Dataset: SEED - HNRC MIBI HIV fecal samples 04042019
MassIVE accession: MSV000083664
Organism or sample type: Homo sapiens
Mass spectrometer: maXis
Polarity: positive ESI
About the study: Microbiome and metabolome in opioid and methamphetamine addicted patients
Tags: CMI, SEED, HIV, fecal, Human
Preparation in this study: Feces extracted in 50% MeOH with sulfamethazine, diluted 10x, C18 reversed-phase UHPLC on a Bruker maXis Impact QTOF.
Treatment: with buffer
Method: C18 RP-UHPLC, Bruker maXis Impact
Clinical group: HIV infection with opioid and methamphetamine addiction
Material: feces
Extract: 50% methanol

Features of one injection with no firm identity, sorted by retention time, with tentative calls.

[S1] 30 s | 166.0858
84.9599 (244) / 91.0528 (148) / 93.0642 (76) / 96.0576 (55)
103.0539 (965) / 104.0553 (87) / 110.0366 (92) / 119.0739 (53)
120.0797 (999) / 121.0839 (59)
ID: Tentatively Phenylalanine, NC(Cc1ccccc1)C(=O)O (C9H11NO2, [M+H]+).
Fragment ions: 103.0539 C8H7+ (CH5NO2 lost); 120.0797 C8H10N+ (CH2O2 lost)
Possible structures for C9H11NO2 [M+H]+ (probability): 0.65 Phenylalanine, NC(Cc1ccccc1)C(=O)O; 0.35 something else

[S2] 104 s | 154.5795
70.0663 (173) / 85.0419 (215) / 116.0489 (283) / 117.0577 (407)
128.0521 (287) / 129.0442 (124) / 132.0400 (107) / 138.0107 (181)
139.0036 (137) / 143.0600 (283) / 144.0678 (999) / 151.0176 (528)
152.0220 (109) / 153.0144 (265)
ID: Formula: undetermined. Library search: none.

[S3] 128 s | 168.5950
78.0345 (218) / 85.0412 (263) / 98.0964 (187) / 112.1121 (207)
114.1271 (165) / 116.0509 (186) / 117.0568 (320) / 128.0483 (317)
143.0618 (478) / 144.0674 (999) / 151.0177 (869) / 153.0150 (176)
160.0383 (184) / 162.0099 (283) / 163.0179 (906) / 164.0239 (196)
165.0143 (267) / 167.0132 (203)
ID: Formula: undetermined. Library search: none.

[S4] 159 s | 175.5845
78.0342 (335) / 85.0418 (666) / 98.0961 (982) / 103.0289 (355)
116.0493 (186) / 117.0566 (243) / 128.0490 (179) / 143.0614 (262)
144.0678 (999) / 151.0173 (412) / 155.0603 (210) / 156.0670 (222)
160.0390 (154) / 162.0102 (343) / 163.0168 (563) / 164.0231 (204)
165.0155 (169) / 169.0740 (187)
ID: Formula: undetermined. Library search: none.

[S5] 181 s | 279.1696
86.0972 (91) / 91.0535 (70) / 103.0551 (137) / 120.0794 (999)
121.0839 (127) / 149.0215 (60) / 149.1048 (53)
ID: Ion formula probably C15H23N2O3+. A better scan would help confirm this.

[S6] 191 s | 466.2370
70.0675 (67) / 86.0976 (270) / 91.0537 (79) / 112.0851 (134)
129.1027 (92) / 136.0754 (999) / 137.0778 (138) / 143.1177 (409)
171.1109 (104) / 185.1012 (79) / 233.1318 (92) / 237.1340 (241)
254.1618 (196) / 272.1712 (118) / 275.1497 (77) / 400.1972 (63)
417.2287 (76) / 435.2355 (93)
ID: Fragments with one fitting formula: 143.1177 C7H15N2O+, 136.0754 C8H10NO+, 91.0537 C7H7+. Formula: undetermined. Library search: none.

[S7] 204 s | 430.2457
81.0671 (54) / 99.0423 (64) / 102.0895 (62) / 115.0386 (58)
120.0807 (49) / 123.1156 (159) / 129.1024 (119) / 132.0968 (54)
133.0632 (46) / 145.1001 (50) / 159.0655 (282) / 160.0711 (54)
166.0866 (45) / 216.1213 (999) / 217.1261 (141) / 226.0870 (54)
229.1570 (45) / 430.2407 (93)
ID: Fragments with one fitting formula: 145.1001 C11H13+, 129.1024 C6H13N2O+, 115.0386 C5H7O3+. Formula: undetermined. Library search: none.

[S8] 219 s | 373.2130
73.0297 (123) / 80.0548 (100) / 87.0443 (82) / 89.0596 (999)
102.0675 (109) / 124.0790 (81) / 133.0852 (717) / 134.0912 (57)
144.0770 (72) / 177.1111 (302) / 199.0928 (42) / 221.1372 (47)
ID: Reads as magnesium adduct ion (MgC17H35NO4S+).

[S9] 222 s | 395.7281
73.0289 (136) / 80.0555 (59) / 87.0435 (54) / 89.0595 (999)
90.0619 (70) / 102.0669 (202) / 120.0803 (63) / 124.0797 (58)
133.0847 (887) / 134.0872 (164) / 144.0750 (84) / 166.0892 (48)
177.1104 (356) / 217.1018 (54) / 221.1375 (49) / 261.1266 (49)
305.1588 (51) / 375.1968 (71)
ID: Fragments with one fitting formula: 120.0803 C8H10N+, 89.0595 C4H9O2+, 87.0435 C4H7O2+. Formula: undetermined. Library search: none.

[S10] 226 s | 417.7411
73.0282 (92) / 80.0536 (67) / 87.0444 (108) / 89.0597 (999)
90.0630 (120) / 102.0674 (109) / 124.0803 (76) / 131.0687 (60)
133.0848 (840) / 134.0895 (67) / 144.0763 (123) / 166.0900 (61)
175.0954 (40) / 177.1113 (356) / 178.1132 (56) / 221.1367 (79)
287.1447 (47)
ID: Fragments with one fitting formula: 144.0763 C5H10N3O2+, 89.0597 C4H9O2+, 87.0444 C4H7O2+, 73.0282 C3H5O2+. Formula: undetermined. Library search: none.

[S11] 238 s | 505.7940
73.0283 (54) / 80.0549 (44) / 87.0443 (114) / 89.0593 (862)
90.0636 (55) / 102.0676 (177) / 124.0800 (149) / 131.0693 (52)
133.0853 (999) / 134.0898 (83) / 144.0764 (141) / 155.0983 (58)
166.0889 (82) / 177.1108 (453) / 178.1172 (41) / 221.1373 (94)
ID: Fragments with one fitting formula: 144.0764 C5H10N3O2+, 89.0593 C4H9O2+, 87.0443 C4H7O2+, 73.0283 C3H5O2+. Formula: undetermined. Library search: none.

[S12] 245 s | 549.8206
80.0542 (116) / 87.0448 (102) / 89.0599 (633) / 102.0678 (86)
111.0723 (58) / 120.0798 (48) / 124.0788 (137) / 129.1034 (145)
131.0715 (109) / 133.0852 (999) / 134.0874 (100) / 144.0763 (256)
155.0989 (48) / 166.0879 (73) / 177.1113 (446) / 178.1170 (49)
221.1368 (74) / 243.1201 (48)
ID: Fragments with one fitting formula: 144.0763 C5H10N3O2+, 89.0599 C4H9O2+. Formula: undetermined. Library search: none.

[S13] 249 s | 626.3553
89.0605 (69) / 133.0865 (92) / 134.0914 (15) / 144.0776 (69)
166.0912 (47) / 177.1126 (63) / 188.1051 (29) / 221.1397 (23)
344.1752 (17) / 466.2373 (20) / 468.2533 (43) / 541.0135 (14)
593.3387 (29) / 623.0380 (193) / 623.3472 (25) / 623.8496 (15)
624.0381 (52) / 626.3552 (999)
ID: Ion formula probably C32H52NO11+. A better scan would help confirm this.

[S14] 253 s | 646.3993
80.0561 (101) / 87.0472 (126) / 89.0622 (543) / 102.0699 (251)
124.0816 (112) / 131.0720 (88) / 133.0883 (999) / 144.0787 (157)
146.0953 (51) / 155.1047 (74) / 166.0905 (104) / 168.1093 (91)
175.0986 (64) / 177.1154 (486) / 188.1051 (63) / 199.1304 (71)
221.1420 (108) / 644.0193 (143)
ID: Ion formula probably C29H60NO14+. This spectrum alone may not be enough to confirm it.

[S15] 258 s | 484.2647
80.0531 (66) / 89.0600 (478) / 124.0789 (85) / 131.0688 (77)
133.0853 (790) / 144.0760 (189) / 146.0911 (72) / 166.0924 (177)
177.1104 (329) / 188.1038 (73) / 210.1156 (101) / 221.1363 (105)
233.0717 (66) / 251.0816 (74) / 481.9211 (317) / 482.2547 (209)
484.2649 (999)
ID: Fragments with one fitting formula: 144.0760 C5H10N3O2+, 89.0600 C4H9O2+. Formula: undetermined. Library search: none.

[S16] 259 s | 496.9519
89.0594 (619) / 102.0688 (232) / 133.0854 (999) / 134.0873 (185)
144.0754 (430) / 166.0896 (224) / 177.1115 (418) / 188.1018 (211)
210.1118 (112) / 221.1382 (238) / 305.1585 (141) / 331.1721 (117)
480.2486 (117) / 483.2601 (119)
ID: Fragments with one fitting formula: 89.0594 C4H9O2+. Formula: undetermined. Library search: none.

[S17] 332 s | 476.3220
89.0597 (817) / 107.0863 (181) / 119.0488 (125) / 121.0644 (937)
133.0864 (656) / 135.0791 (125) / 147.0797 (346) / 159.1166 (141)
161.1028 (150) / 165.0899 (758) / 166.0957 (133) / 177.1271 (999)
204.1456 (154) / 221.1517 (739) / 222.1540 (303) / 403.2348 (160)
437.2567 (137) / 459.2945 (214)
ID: Likely formula C24H42O8 ([M+NH4]+, ion C24H46NO8+). A better scan would help confirm this.
Fragment ions: 89.0597 C4H9O2+; 119.0488 C8H7O+; 121.0644 C8H9O+; 135.0791 C9H11O+; 147.0797 C10H11O+; 159.1166 C12H15+; 165.0899 C10H13O2+; 177.1271 C12H17O+; 459.2945 C24H43O8+ (NH3 lost)
Possible structures for C24H42O8 [M+NH4]+ (probability): 0.15 CC(C)(C)c1ccc(OCCOCCOCCOCCOCCOCCOCCO)cc1 (in silico); 0.85 something else

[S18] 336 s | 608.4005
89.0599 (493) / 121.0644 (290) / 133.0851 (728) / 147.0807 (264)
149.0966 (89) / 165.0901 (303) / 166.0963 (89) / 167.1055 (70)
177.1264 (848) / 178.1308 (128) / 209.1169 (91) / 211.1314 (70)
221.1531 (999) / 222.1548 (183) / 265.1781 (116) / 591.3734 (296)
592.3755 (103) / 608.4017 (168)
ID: Tentatively CCCCc1ccc(OCCOCCOCCOCCOCCOCCOCCOCCOCCOCCO)cc1 or a related isomer (C30H54O11, [M+NH4]+). Likely class: Benzene and substituted derivatives.
Fragment ions: 89.0599 C4H9O2+; 121.0644 C8H9O+; 147.0807 C10H11O+; 149.0966 C10H13O+; 165.0901 C10H13O2+; 167.1055 C10H15O2+; 177.1264 C12H17O+; 209.1169 C12H17O3+; 211.1314 C12H19O3+; 221.1531 C14H21O2+; 265.1781 C16H25O3+; 591.3734 C30H55O11+ (NH3 lost); 608.4017 precursor
Possible structures for C30H54O11 [M+NH4]+ (probability): 0.24 CCCCc1ccc(OCCOCCOCCOCCOCCOCCOCCOCCOCCOCCO)cc1; 0.09 CC(C)(C)c1ccc(OCCOCCOCCOCCOCCOCCOCCOCCOCCOCCO)cc1 (in silico); 0.67 something else

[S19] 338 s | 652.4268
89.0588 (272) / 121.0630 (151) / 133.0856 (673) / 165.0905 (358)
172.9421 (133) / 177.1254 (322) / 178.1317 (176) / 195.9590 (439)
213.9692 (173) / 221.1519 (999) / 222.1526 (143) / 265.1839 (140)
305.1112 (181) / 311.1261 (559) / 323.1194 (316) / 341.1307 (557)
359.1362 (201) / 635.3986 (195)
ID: Ion formula probably C32H62NO12+.
Fragment ions: 89.0588 C4H9O2+; 165.0905 C10H13O2+; 221.1519 C14H21O2+; 311.1261 C19H19O4+; 635.3986 C32H59O12+ (NH3 lost)

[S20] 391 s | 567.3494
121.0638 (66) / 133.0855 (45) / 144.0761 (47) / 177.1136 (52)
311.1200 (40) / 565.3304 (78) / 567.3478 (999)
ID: Ion formula C29H52NaO9+; adduct and structure open. This ion alone may not settle the call.

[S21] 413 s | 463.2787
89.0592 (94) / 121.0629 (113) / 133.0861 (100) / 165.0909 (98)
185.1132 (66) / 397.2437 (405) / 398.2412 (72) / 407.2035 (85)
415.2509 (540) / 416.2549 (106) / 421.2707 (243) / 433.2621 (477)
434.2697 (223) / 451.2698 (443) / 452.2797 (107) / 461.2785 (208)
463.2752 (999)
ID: Fragments with one fitting formula: 165.0909 C10H13O2+, 89.0592 C4H9O2+. Formula: undetermined. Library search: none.

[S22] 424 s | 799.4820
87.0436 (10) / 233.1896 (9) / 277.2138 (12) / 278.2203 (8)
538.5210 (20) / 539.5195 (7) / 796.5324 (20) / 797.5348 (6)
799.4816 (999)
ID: Ion formula C40H72NaO14+; adduct and structure open. This ion alone may not settle the call.

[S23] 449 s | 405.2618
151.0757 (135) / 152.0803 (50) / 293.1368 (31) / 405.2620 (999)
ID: Ion formula probably C22H38NaO5+. A better scan would help confirm this.
Fragment ions: 151.0757 C9H11O2+; 405.2620 precursor
Possible structures for C22H38O5 [M+Na]+ (probability): 0.17 misoprostol, CCCCC(C)(O)CC=CC1C(O)CC(=O)C1CCCCCCC(=O)OC; 0.03 4-(12-hydroxyoctadec-9-enoxy)-4-oxobut-2-enoic acid, CCCCCCC(O)CC=CCCCCCCCCOC(=O)C=CC(=O)O; 0.80 something else

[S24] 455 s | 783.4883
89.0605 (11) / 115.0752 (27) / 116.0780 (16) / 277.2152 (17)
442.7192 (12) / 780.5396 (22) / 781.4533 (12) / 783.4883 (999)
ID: Ion formula probably C40H72NaO13+. This ion alone may not settle the call.

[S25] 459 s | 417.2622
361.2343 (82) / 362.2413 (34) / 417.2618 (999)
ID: Ion formula probably C23H38NaO5+. A better scan would help confirm this.
Fragment ions: 361.2343 C20H34NaO4+ (C3H4O lost); 417.2618 precursor
